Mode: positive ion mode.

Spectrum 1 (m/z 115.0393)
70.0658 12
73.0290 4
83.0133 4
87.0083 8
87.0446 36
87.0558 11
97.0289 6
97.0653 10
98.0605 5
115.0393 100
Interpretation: Mass differences fit H2O to 97.0289, CO to 87.0446, C2H4 to 87.0083, CH4O to 83.0133. Fragments with one fitting formula: 97.0289 C5H5O2+, 87.0446 C4H7O2+, 87.0083 C3H3O3+, 83.0133 C4H3O2+, 73.0290 C3H5O2+. tR 4.8 min.

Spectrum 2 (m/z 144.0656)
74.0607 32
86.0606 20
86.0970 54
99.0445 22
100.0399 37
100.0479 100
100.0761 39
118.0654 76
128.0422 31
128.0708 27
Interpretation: Composition C6H10NO3+; not identified further. Some main peaks are unassigned, so the spectrum may be mixed. tR 4.8 min.

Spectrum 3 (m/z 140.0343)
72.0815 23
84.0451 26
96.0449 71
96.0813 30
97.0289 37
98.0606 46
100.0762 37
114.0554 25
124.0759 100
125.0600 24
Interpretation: Composition C6H6NO3+; not identified further. A better scan would help confirm this. Some main peaks are unassigned, so the spectrum may be mixed. tR 5.0 min.

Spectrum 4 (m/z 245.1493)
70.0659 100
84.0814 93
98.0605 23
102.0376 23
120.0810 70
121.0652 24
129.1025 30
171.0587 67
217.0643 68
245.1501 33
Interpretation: Ion formula probably C11H21N2O4+. Likely class: Carboxylic acids and derivatives. Confidence 0.84. tR 4.7 min.
Peak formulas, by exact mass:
  70.0659 = C4H8N+
  84.0814 = C5H10N+
  98.0605 = C5H8NO+
  120.0810 = C8H10N+
  121.0652 = C8H9O+
  129.1025 = C6H13N2O+
  245.1501 = C11H21N2O4+ precursor

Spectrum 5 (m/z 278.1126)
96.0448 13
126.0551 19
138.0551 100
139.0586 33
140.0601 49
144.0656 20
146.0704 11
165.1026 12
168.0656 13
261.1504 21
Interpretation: Mass differences fit C5H8O4 to 146.0704. Fragments with one fitting formula: 168.0656 C8H10NO3+, 165.1026 C9H13N2O+, 144.0656 C6H10NO3+, 138.0551 C7H8NO2+, 126.0551 C6H8NO2+, 96.0448 C5H6NO+. tR 5.3 min.

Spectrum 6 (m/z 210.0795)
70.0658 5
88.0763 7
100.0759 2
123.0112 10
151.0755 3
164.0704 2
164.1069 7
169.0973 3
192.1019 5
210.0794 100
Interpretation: Likely 3[N-Morpholino]propane sulfonic acid, O=S(=O)(O)CCCN1CCOCC1 or a close isomer (C7H15NO4S, [M+H]+). Confidence 0.71. tR 5.2 min.
Ranked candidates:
  3[N-Morpholino]propane sulfonic acid, O=S(=O)(O)CCCN1CCOCC1 as [M+H]+ (33%)
  3-[bis(2-hydroxyethyl)amino]propane-1-sulfonic acid, O=S(=O)(O)CCCN(CCO)CCO as [M+H-H2O]+ (4%)
  other (63%)
Peak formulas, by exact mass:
  70.0658 = C4H8N+
  88.0763 = C4H10NO+
  100.0759 = C5H10NO+
  123.0112 = C3H7O3S+
  210.0794 = C7H16NO4S+ precursor

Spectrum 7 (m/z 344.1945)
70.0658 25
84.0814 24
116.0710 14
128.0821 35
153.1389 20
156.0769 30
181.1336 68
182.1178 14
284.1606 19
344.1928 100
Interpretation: Tentative formulas, best first: C17H27N3NaO3+ (score 0.09, explains 95%). Fragments with one fitting formula: 156.0769 C6H10N3O2+, 153.1389 C9H17N2+, 128.0821 C5H10N3O+, 116.0710 C5H10NO2+, 84.0814 C5H10N+, 70.0658 C4H8N+. tR 4.8 min.

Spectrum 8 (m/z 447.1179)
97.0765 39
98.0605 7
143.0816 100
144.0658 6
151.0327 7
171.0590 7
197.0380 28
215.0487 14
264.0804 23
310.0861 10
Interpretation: Tentatively Cephamycin C, COC1(NC(=O)CCCC(N)C(=O)O)C(=O)N2C(C(=O)O)=C(COC(N)=O)CSC21 (C16H22N4O9S, [M+H]+). Confidence 0.69. tR 5.3 min.
Ranked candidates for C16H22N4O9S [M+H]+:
  Cephamycin C, COC1(NC(=O)CCCC(N)C(=O)O)C(=O)N2C(C(=O)O)=C(COC(N)=O)CSC21 (69%)
  other (31%)
Peak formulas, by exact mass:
  97.0765 = C5H9N2+
  98.0605 = C5H8NO+
  143.0816 = C6H11N2O2+
  144.0658 = C6H10NO3+
  151.0327 = C7H7N2S+
  171.0590 = C7H11N2OS+
  264.0804 = C12H14N3O2S+
  310.0861 = C13H16N3O4S+

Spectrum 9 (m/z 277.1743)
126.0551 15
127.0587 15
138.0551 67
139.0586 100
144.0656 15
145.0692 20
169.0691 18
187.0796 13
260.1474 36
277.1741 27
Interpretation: Mass differences fit NH3 to 260.1474. Fragments with one fitting formula: 144.0656 C6H10NO3+. tR 5.2 min.

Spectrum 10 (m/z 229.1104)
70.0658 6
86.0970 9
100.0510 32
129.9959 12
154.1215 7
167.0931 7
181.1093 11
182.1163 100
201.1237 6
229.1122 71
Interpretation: Fragments with one fitting formula: 167.0931 C7H11N4O+, 100.0510 C3H6N3O+, 86.0970 C5H12N+, 70.0658 C4H8N+. tR 5.3 min.

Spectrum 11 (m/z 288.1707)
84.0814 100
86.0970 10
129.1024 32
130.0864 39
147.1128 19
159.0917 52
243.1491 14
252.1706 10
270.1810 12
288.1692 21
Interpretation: C16H22N3O2+; most likely C16H21N3O2 as [M+H]+. No structure assigned. Confidence 0.73. tR 4.8 min.
Peak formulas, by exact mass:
  84.0814 = C5H10N+
  86.0970 = C5H12N+
  129.1024 = C6H13N2O+
  130.0864 = C6H12NO2+
  147.1128 = C6H15N2O2+
  159.0917 = C10H11N2+
  243.1491 = C15H19N2O+
  288.1692 = C16H22N3O2+ precursor

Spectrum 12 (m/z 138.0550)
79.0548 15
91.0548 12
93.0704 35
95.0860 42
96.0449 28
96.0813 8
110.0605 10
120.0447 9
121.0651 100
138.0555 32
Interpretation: Composition C7H8NO2+; not identified further. Possibly formed in the source. tR 5.1 min.

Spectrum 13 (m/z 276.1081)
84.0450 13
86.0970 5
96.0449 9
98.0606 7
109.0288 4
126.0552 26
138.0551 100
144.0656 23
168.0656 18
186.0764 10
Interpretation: [M+H-H2O]+ of C11H19NO8, probably N-Acetylmuramic Acid, CC(=O)NC1C(O)OC(CO)C(O)C1OC(C)C(=O)O. Likely class: Organooxygen compounds. Confidence 0.77. tR 4.7 min.
Ranked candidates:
  N-Acetylmuramic Acid, CC(=O)NC1C(O)OC(CO)C(O)C1OC(C)C(=O)O as [M+H-H2O]+ (77%)
  CC(O)=NC1C2OCC(O2)C(O)C1OC(C)C(=O)O as [M+H]+ (13%)
  other (10%)
Peak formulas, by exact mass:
  84.0450 = C4H6NO+
  86.0970 = C5H12N+
  96.0449 = C5H6NO+
  98.0606 = C5H8NO+
  126.0552 = C6H8NO2+
  138.0551 = C7H8NO2+
  144.0656 = C6H10NO3+
  168.0656 = C8H10NO3+
  186.0764 = C8H12NO4+

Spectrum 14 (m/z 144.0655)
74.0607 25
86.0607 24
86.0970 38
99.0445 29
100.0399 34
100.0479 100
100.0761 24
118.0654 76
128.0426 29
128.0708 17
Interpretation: Composition C6H10NO3+; not identified further. Some main peaks are unassigned, so the spectrum may be mixed. tR 5.3 min.

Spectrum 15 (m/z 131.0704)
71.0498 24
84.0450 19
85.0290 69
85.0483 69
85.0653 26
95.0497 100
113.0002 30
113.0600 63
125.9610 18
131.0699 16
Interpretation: C6H11O3+; most likely C6H10O3 as [M+H]+. No structure assigned. Confidence 0.90. tR 5.0 min.
Peak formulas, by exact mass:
  71.0498 = C4H7O+
  85.0290 = C4H5O2+
  85.0653 = C5H9O+
  95.0497 = C6H7O+
  113.0600 = C6H9O2+
  131.0699 = C6H11O3+ precursor

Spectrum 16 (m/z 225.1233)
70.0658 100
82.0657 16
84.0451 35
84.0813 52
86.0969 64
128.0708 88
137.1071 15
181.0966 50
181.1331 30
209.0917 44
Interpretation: C11H17N2O3+; most likely C11H16N2O3 as [M+H]+. No structure assigned. Confidence 0.76. tR 5.3 min.
Peak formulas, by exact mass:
  70.0658 = C4H8N+
  82.0657 = C5H8N+
  84.0451 = C4H6NO+
  84.0813 = C5H10N+
  86.0969 = C5H12N+
  128.0708 = C6H10NO2+
  137.1071 = C8H13N2+
  181.0966 = C9H13N2O2+
  181.1331 = C10H17N2O+
  209.0917 = C10H13N2O3+

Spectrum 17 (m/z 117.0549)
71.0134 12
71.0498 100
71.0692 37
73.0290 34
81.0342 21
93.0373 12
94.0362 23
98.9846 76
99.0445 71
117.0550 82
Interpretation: Mass differences fit H2O to 99.0445, 2 H2O to 81.0342, CH2O2 to 71.0498, C2H6O to 71.0134. Fragments with one fitting formula: 99.0445 C5H7O2+, 73.0290 C3H5O2+, 71.0498 C4H7O+, 71.0134 C3H3O2+. tR 4.8 min.

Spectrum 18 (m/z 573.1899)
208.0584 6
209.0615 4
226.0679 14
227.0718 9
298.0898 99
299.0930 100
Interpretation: Ion formula probably C22H34N2NaO14+. Another ion of the same compound would help confirm this. Confidence 0.69. tR 5.3 min.
Peak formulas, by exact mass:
  208.0584 = C8H11NNaO4+
  298.0898 = C11H17NNaO7+
  299.0930 = C17H15O5+

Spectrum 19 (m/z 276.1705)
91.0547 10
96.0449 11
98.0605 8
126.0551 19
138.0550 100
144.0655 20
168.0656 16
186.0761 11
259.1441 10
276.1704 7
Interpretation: C15H22N3O2+; most likely C15H21N3O2 as [M+H]+. No structure assigned. Likely class: Carboxylic acids and derivatives. A better scan would help confirm this. Confidence 0.83. tR 5.1 min.
Ranked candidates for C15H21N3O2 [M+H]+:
  3-(4-aminobutyl)-6-benzylpiperazine-2,5-dione, NCCCCC1NC(=O)C(Cc2ccccc2)NC1=O (14%)
  CC(C)(N)CC1NC(=O)C(Cc2ccccc2)NC1=O (in silico) (4%)
  other (82%)
Peak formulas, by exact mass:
  91.0547 = C7H7+
  96.0449 = C5H6NO+
  98.0605 = C5H8NO+
  126.0551 = C6H8NO2+
  138.0550 = C7H8NO2+
  259.1441 = C15H19N2O2+
  276.1704 = C15H22N3O2+ precursor

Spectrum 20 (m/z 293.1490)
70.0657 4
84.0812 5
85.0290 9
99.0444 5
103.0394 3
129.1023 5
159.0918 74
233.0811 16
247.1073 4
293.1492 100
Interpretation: Tentative formulas, best first: C15H21N2O4+ (score 0.40, explains 92%). Fragments with one fitting formula: 159.0918 C10H11N2+, 129.1023 C6H13N2O+, 99.0444 C5H7O2+, 85.0290 C4H5O2+, 84.0812 C5H10N+, 70.0657 C4H8N+. tR 5.1 min.

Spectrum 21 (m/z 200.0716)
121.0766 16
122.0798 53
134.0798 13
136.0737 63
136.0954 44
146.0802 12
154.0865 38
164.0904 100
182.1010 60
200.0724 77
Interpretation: Fragments with one fitting formula: 121.0766 C7H9N2+. tR 5.4 min.

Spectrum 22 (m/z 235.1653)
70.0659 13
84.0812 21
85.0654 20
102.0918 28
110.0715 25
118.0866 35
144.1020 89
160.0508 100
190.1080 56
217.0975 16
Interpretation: Ion formula probably C10H23N2O4+. Confidence 0.60. tR 5.0 min.
Peak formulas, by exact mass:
  70.0659 = C4H8N+
  84.0812 = C5H10N+
  85.0654 = C5H9O+
  102.0918 = C5H12NO+
  118.0866 = C5H12NO2+
  144.1020 = C7H14NO2+
  190.1080 = C8H16NO4+

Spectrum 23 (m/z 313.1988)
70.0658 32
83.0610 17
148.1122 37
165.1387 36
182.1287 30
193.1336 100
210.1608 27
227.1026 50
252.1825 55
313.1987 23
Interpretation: Fragments with one fitting formula: 165.1387 C10H17N2+, 148.1122 C10H14N+, 83.0610 C4H7N2+, 70.0658 C4H8N+. tR 5.1 min.

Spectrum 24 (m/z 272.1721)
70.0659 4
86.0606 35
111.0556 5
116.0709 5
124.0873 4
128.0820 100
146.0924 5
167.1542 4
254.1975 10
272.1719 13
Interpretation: Ion formula probably C11H22N5O3+. Confidence 0.53. tR 4.8 min.
Peak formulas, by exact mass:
  70.0659 = C4H8N+
  86.0606 = C4H8NO+
  111.0556 = C5H7N2O+
  116.0709 = C5H10NO2+
  128.0820 = C5H10N3O+
  146.0924 = C5H12N3O2+
  167.1542 = C10H19N2+
  272.1719 = C11H22N5O3+ precursor

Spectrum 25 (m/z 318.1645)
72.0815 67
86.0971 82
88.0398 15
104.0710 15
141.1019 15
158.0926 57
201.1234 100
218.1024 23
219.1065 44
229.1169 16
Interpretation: Ion formula probably C13H24N3O6+. A better scan would help confirm this. Confidence 0.60. tR 5.3 min.
Peak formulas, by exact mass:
  72.0815 = C4H10N+
  86.0971 = C5H12N+
  88.0398 = C3H6NO2+
  104.0710 = C4H10NO2+
  141.1019 = C7H13N2O+
  158.0926 = C6H12N3O2+
  201.1234 = C9H17N2O3+
  218.1024 = C9H16NO5+

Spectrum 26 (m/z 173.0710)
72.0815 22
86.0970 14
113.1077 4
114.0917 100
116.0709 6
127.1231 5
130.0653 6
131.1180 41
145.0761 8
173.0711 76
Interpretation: Ion formula probably C10H9N2O+. Another ion of the same compound would help confirm this. Some main peaks are unassigned, so the spectrum may be mixed. tR 5.2 min.

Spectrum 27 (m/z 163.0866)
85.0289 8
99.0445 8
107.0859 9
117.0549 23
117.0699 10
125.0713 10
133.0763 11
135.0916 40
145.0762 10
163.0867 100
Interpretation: Ion formula probably C9H11N2O+. Confidence 0.86. tR 5.2 min.
Peak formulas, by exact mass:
  107.0859 = C8H11+
  125.0713 = C6H9N2O+
  133.0763 = C8H9N2+
  135.0916 = C8H11N2+
  145.0762 = C9H9N2+
  163.0867 = C9H11N2O+ precursor

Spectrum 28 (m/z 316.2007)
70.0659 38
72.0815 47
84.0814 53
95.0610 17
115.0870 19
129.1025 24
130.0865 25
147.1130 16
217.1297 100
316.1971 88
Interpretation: Fragments with one fitting formula: 147.1130 C6H15N2O2+, 130.0865 C6H12NO2+, 129.1025 C6H13N2O+, 115.0870 C5H11N2O+, 95.0610 C5H7N2+, 84.0814 C5H10N+, 72.0815 C4H10N+. tR 4.9 min.

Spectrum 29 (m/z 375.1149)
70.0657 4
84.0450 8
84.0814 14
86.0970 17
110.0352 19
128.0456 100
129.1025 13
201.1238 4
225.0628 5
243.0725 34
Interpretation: Tentatively Nc1c(C(=O)NC(CC(=O)O)C(=O)O)ncn1C1OC(CO)C(O)C1O (C13H18N4O9, [M+H]+). Confidence 0.64. tR 5.3 min.
Ranked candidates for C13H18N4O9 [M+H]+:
  Nc1c(C(=O)NC(CC(=O)O)C(=O)O)ncn1C1OC(CO)C(O)C1O (64%)
  other (36%)
Peak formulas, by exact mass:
  70.0657 = C4H8N+
  84.0450 = C4H6NO+
  84.0814 = C5H10N+
  86.0970 = C5H12N+
  110.0352 = C4H4N3O+
  128.0456 = C4H6N3O2+
  129.1025 = C6H13N2O+
  225.0628 = C8H9N4O4+
  243.0725 = C8H11N4O5+

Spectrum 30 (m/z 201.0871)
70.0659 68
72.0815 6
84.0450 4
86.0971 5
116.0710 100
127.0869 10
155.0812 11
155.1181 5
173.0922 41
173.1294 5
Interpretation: C8H13N2O4+; most likely C8H12N2O4 as [M+H]+. No structure assigned. Likely class: Carboxylic acids and derivatives. Confidence 0.82. tR 4.9 min.
Peak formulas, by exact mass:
  70.0659 = C4H8N+
  72.0815 = C4H10N+
  84.0450 = C4H6NO+
  86.0971 = C5H12N+
  116.0710 = C5H10NO2+
  127.0869 = C6H11N2O+
  155.0812 = C7H11N2O2+
  173.0922 = C7H13N2O3+

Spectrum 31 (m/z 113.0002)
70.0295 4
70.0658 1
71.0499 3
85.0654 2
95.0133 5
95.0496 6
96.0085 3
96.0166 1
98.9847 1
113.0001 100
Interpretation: No annotation. tR 5.1 min.

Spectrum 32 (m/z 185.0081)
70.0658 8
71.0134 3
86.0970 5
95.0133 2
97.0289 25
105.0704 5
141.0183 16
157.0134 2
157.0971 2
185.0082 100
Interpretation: Mass differences fit CO2 to 141.0183. Fragments with one fitting formula: 157.0134 C6H5O5+, 97.0289 C5H5O2+, 95.0133 C5H3O2+, 71.0134 C3H3O2+. tR 4.8 min.

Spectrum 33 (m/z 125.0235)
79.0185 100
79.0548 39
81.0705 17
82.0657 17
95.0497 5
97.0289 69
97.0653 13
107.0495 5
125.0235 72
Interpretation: C6H5O3+; most likely C6H4O3 as [M+H]+. No structure assigned. Confidence 0.72. tR 4.7 min.
Ranked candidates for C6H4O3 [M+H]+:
  2,5-Furandicarboxaldehyde, O=Cc1ccc(C=O)o1 (12%)
  6-oxopyran-3-carbaldehyde, O=Cc1ccc(=O)oc1 (4%)
  2-(5-oxofuran-2-ylidene)acetaldehyde, O=CC=C1C=CC(=O)O1 (4%)
  7,8-dioxabicyclo[4.2.0]octa-1,3,5-trien-2-ol, Oc1cccc2ooc12 (3%)
  other (77%)
Peak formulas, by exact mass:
  79.0185 = C5H3O+
  97.0289 = C5H5O2+
  125.0235 = C6H5O3+ precursor

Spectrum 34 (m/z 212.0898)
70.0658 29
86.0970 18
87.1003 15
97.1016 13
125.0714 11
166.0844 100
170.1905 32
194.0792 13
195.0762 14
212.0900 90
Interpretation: Ion formula probably C8H15NNaO4+. This spectrum alone may not be enough to confirm it. Confidence 0.60. tR 5.0 min.
Peak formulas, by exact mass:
  70.0658 = C4H8N+
  86.0970 = C5H12N+
  97.1016 = C7H13+
  166.0844 = C7H13NNaO2+
  194.0792 = C8H13NNaO3+
  212.0900 = C8H15NNaO4+ precursor

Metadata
Species: Streptomyces cattleya
MS platform: Q Exactive
Extract: PBS
Medium: R5A
Genotype: wild type
Study: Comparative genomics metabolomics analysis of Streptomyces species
